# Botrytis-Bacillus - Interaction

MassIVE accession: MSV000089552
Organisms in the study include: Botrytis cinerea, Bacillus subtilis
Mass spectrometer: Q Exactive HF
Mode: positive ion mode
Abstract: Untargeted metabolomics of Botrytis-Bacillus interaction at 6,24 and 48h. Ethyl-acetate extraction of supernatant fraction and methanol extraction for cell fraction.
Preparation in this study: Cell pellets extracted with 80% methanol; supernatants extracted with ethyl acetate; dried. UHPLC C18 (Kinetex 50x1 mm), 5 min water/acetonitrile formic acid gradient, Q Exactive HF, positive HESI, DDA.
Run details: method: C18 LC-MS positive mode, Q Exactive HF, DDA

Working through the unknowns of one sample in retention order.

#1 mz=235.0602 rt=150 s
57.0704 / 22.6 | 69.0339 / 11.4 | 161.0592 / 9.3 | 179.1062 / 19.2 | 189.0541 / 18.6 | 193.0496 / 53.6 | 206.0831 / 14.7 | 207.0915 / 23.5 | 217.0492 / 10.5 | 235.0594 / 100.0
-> Ion C12H11O5+, likely [M+H]+ of C12H10O5; structure open.

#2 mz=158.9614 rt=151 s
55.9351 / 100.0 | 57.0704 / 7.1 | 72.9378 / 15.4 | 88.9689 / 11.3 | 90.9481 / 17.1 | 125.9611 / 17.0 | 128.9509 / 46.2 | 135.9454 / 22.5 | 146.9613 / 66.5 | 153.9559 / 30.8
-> Likely inorganic or metal-containing ion.

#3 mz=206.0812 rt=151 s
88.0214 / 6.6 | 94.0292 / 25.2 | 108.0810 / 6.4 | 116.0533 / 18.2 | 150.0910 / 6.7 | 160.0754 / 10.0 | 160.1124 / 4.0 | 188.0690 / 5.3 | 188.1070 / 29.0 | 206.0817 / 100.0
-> Ion formula C11H12NO3+; adduct and structure open.

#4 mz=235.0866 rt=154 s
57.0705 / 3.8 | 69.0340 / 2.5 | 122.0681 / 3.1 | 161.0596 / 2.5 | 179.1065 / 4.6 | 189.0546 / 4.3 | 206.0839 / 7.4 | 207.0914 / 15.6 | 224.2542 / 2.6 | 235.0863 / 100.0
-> Best ion formula, uncertain: C15H11N2O+.
Peak formulas, by exact mass: 69.0340 C4H5O+ (C11H6N2 lost); 206.0839 C14H10N2+•; 207.0914 C14H11N2+ (CO lost); 235.0863 C15H11N2O+ (precursor)

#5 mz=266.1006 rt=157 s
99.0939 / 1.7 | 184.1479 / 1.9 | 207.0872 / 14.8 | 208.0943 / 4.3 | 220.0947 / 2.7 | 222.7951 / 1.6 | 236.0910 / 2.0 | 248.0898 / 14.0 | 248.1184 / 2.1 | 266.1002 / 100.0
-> Ion formula C16H13N2O2+; adduct and structure open. The selected precursor is its M+1 isotope peak.

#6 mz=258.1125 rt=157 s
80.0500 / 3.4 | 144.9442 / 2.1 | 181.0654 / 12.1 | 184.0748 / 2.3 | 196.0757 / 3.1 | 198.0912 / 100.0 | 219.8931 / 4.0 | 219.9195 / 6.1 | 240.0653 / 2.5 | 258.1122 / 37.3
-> Ion C15H16NO3+, likely [M+H]+ of C15H15NO3; structure open.
Peak formulas, by exact mass: 181.0654 C13H9O+ (C2H7NO2 lost); 198.0912 C13H12NO+ (C2H4O2 lost); 258.1122 C15H16NO3+ (precursor)

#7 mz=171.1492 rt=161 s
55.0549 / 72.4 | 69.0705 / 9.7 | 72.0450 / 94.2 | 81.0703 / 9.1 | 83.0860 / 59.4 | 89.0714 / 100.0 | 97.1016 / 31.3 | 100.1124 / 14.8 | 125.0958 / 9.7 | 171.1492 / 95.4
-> Ion C9H19N2O+, likely [M+H]+ of C9H18N2O; structure open.
Ranked candidates for C9H18N2O [M+H]+: 3-Cyclohexyl-1,1-dimethylurea, CN(C)C(=O)NC1CCCCC1 48%; not listed 52%
Peak formulas, by exact mass: 55.0549 C4H7+ (C5H12N2O lost); 69.0705 C5H9+ (C4H10N2O lost); 72.0450 C3H6NO+ (C6H13N lost); 81.0703 C6H9+ (C3H10N2O lost); 83.0860 C6H11+ (C3H8N2O lost); 89.0714 C3H9N2O+ (C6H10 lost); 97.1016 C7H13+ (C2H6N2O lost); 100.1124 C6H14N+ (C3H5NO lost); 125.0958 C8H13O+ (CH6N2 lost); 171.1492 C9H19N2O+ (precursor)

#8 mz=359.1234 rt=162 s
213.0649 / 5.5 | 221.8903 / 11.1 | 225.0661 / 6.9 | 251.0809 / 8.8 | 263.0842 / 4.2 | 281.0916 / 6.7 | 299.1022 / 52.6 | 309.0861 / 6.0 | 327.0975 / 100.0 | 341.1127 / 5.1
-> Mass differences fit CH4O to 327.0975, C2H4O2 to 299.1022.

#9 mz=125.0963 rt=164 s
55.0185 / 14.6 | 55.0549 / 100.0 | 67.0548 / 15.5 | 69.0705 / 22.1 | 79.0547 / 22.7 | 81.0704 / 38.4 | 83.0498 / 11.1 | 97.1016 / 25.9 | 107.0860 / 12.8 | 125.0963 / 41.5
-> Ion C8H13O+, likely [M+H]+ of C8H12O; structure open.
Peak formulas, by exact mass: 55.0185 C3H3O+ (C5H10 lost); 55.0549 C4H7+ (C4H6O lost); 67.0548 C5H7+ (C3H6O lost); 69.0705 C5H9+ (C3H4O lost); 79.0547 C6H7+ (C2H6O lost); 81.0704 C6H9+ (C2H4O lost); 83.0498 C5H7O+ (C3H6 lost); 97.1016 C7H13+ (CO lost); 107.0860 C8H11+ (H2O lost); 125.0963 C8H13O+ (precursor)

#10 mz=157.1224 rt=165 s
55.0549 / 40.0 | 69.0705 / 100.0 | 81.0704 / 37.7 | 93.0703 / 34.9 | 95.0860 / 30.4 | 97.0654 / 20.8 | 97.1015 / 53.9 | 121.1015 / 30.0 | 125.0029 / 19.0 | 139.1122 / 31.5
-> Tentatively Delta-nonalactone, CCCCC1CCCC(=O)O1 or a related isomer (C9H16O2, [M+H]+). Class: Lactones.
Ranked candidates for C9H16O2 [M+H]+: Delta-nonalactone, CCCCC1CCCC(=O)O1 28%; -Nonanolactone, CCCCCC1CCC(=O)O1 14%; 3-Methyl-4-octanolide, CCCCC1OC(=O)CC1C 5%; 4-Hydroxynonenal, CCCCCC(O)C=CC=O 3%; not listed 50%
Peak formulas, by exact mass: 55.0549 C4H7+ (C5H10O2 lost); 69.0705 C5H9+ (C4H8O2 lost); 81.0704 C6H9+ (C3H8O2 lost); 93.0703 C7H9+ (C2H8O2 lost); 95.0860 C7H11+ (C2H6O2 lost); 97.0654 C6H9O+ (C3H8O lost); 97.1015 C7H13+ (C2H4O2 lost); 121.1015 C9H13+ (2 H2O lost); 139.1122 C9H15O+ (H2O lost)

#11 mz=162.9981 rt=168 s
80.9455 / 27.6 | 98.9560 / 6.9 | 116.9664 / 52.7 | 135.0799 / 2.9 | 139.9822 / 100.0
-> Likely inorganic or metal-containing ion.

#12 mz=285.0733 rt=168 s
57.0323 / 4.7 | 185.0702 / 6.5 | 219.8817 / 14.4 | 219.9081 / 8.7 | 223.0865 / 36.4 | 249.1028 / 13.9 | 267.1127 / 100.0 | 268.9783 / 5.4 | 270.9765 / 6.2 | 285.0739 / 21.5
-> Ion formula C14H14NaO5+; adduct and structure open. Another ion of the same compound would help confirm this. Some main peaks are unassigned, so the spectrum may be mixed.

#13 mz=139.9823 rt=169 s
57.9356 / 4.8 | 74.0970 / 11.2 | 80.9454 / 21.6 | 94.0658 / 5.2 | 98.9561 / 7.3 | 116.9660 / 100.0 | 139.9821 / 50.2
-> Likely inorganic or metal-containing ion.

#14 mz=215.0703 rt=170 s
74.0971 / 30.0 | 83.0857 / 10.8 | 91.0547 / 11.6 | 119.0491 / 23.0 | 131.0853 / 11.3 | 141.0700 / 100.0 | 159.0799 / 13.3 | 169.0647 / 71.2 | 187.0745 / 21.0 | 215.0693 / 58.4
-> Ion C13H11O3+, likely [M+H]+ of C13H10O3; structure open.
Peak formulas, by exact mass: 91.0547 C7H7+ (C6H4O3 lost); 119.0491 C8H7O+ (C5H4O2 lost); 131.0853 C10H11+ (C3O3 lost); 141.0700 C11H9+ (C2H2O3 lost); 159.0799 C11H11O+ (C2O2 lost); 169.0647 C12H9O+ (CH2O2 lost); 215.0693 C13H11O3+ (precursor)

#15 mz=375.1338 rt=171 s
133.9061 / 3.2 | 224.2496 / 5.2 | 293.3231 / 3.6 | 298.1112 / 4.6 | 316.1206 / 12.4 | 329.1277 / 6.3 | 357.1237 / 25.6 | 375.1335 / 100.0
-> Best ion formula, uncertain: C22H19N2O4+.
Peak formulas, by exact mass: 298.1112 C20H14N2O+•; 316.1206 C20H16N2O2+•; 357.1237 C22H17N2O3+ (H2O lost); 375.1335 C22H19N2O4+ (precursor)

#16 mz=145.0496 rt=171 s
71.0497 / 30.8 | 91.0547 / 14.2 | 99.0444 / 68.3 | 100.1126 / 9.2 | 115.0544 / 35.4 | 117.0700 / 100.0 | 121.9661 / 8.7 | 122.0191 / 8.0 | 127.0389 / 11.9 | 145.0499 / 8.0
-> Ion formula C6H9O4+; adduct and structure open. May be an in-source fragment. Some main peaks are unassigned, so the spectrum may be mixed.

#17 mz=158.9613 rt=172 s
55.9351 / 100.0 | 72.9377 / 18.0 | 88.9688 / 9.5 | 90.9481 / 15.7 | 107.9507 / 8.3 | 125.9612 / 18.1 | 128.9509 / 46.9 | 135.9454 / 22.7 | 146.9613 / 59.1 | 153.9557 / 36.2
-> Likely inorganic or metal-containing ion.

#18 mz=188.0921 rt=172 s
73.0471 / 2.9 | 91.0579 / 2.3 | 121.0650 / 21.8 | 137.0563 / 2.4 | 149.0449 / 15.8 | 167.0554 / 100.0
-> Likely siloxane background ion.

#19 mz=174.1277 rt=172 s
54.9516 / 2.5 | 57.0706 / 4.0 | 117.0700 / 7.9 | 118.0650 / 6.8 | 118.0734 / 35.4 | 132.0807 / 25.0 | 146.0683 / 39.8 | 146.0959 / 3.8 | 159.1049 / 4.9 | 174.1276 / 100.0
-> Ion C12H16N+, likely [M+H]+ of C12H15N; structure open.

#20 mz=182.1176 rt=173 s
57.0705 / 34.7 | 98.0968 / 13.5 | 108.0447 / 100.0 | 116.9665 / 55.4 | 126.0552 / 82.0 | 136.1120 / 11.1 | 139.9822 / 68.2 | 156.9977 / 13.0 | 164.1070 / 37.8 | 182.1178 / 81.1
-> Ion C10H16NO2+, likely [M+H]+ of C10H15NO2; structure open.
Ranked candidates for C10H15NO2 [M+H]+: Phlebopine A, CC(C)Cn1c(C=O)ccc1CO 14%; CC(C)(C)n1c(C=O)ccc1CO (in silico) 3%; not listed 83%
Peak formulas, by exact mass: 57.0705 C4H9+ (C6H7NO2 lost); 98.0968 C6H12N+ (C4H4O2 lost); 108.0447 C6H6NO+ (C4H10O lost); 126.0552 C6H8NO2+ (C4H8 lost); 136.1120 C9H14N+ (CH2O2 lost); 164.1070 C10H14NO+ (H2O lost); 182.1178 C10H16NO2+ (precursor)

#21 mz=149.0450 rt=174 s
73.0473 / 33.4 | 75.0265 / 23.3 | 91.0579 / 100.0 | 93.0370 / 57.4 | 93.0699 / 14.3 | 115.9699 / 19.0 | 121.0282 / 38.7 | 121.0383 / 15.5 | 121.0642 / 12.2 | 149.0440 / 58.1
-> Low-mass fragments fit 121.0282 C7H5O2+.

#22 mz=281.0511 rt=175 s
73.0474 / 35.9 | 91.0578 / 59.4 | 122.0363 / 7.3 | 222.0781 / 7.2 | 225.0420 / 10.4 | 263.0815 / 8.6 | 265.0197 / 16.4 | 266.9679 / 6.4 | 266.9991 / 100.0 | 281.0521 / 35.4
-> Likely siloxane background ion.

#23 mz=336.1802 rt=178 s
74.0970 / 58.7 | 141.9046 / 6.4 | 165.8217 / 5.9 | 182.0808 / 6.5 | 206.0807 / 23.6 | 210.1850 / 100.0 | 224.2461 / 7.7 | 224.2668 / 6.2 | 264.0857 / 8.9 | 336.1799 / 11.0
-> Candidate ion formulas, none certain: C18H26NO5+ 0.54. Under C18H26NO5+: fragments: 206.0807 C11H12NO3+, 182.0808 C9H12NO3+.

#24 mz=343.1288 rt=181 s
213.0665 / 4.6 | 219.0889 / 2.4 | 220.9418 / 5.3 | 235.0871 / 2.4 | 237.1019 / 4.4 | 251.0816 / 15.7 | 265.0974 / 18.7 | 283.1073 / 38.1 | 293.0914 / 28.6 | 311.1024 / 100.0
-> Ion C18H19N2O5+, likely [M+H]+ of C18H18N2O5; structure open.
Peak formulas, by exact mass: 213.0665 C12H9N2O2+ (C6H10O3 lost); 237.1019 C15H13N2O+ (C3H6O4 lost); 251.0816 C15H11N2O2+ (C3H8O3 lost); 265.0974 C16H13N2O2+ (C2H6O3 lost); 283.1073 C16H15N2O3+ (C2H4O2 lost); 311.1024 C17H15N2O4+ (CH4O lost)

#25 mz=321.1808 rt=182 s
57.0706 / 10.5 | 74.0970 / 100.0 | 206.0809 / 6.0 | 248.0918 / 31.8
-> Ion C17H25N2O4+, likely [M+H]+ of C17H24N2O4; structure open.
Peak formulas, by exact mass: 57.0706 C4H9+; 74.0970 C4H12N+; 206.0809 C11H12NO3+ (C6H13NO lost); 248.0918 C13H14NO4+ (C4H11N lost)

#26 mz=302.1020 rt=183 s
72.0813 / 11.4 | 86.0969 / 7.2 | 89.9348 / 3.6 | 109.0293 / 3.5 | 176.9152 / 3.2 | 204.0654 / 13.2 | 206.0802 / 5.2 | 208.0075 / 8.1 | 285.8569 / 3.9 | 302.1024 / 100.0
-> Ion formula C16H16NO5+; adduct and structure open. Another ion of the same compound would help confirm this.

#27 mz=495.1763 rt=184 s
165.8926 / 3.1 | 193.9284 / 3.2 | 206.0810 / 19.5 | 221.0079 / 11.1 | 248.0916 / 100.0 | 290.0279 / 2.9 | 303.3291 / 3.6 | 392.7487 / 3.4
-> Possibly a dimer of the ion at 248.0916. Candidate ion formulas, none certain: C26H27N2O8+ 0.50.

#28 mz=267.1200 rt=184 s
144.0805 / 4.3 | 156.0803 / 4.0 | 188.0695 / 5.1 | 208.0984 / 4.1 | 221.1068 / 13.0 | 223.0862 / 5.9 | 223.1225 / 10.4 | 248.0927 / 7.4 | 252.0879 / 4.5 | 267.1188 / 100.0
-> Reads as calcium adduct ion (CaC12H23N2S+).

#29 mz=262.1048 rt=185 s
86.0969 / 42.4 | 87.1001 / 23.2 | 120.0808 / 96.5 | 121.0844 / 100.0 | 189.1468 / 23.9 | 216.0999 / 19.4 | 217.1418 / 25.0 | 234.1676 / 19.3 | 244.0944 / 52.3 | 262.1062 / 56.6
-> Ion C12H17NNaO4+, likely [M+Na]+ of C12H17NO4; structure open.
Peak formulas, by exact mass: 86.0969 C5H12N+ (C7H5NaO4 lost); 120.0808 C8H10N+ (C4H7NaO4 lost); 216.0999 C11H15NNaO2+ (CH2O2 lost); 244.0944 C12H15NNaO3+ (H2O lost); 262.1062 C12H17NNaO4+ (precursor)

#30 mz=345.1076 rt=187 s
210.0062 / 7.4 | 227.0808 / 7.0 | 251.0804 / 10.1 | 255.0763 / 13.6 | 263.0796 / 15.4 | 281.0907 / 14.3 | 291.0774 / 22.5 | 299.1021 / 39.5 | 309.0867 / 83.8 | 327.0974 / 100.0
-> Ion C17H17N2O6+, likely [M+H]+ of C17H16N2O6; structure open.
Ranked candidates for C17H16N2O6 [M+H]+: O=C(O)c1cc2c([nH]c3ccccc32)c(C(=O)CC(O)C(O)CO)n1 (in silico) 11%; O=Cc1cc2c([nH]c3ccccc32)c(C(=O)C(O)C(O)C(O)CO)n1 (in silico) 3%; not listed 86%
Peak formulas, by exact mass: 255.0763 C14H11N2O3+ (C3H6O3 lost); 263.0796 C13H13NO5+•; 281.0907 C13H15NO6+•; 291.0774 C17H11N2O3+ (3 H2O lost); 299.1021 C16H15N2O4+ (CH2O2 lost); 309.0867 C17H13N2O4+ (2 H2O lost); 327.0974 C17H15N2O5+ (H2O lost)
